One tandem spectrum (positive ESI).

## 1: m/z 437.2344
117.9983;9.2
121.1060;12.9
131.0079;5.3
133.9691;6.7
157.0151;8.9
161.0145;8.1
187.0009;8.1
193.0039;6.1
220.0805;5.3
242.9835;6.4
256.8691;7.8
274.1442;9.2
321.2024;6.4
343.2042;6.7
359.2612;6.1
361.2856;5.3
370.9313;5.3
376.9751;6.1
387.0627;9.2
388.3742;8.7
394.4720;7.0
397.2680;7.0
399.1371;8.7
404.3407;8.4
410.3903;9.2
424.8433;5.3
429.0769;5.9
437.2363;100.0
Tentative composition C18H38NaO10+. Another ion of the same compound would help confirm this. Elutes at 156 s.

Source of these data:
Acquired on: maXis
Study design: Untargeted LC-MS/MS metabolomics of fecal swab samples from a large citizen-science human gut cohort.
Sample: run type: blank
Dataset: AmericanGut3K dataset
